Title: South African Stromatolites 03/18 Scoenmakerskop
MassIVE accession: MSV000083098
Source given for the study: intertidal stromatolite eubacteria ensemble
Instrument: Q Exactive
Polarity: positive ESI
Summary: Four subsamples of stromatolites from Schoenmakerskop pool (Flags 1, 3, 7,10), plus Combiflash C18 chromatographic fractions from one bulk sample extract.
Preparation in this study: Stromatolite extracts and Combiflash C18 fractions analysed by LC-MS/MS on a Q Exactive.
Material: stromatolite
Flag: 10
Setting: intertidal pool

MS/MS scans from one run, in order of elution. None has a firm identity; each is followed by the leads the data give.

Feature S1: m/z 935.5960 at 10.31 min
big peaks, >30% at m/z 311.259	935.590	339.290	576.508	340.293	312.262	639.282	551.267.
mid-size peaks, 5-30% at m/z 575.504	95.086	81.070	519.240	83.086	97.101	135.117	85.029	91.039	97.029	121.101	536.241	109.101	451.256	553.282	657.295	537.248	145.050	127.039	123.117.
Fragments with one fitting formula: 135.117 C10H15+, 127.039 C6H7O3+, 123.117 C9H15+, 121.101 C9H13+, 109.101 C8H13+, 97.101 C7H13+, 97.029 C5H5O2+, 95.086 C7H11+, 91.039 C3H7O3+, 85.029 C4H5O2+, 83.086 C6H11+, 81.070 C6H9+.

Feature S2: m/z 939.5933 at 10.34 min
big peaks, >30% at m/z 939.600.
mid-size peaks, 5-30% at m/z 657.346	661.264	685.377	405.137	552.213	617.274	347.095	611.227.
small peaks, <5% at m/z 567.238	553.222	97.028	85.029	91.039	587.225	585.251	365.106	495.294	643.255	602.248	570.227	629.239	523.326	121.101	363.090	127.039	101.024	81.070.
Fragments with one fitting formula: 121.101 C9H13+, 97.028 C5H5O2+, 91.039 C3H7O3+, 85.029 C4H5O2+.

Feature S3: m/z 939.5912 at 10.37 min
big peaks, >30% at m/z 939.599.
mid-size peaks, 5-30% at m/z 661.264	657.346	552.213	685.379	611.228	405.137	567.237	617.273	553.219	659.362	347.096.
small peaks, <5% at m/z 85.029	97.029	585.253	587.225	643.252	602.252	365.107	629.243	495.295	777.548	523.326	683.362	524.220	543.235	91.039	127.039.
Fragments with one fitting formula: 127.039 C6H7O3+, 97.029 C5H5O2+, 91.039 C3H7O3+, 85.029 C4H5O2+.
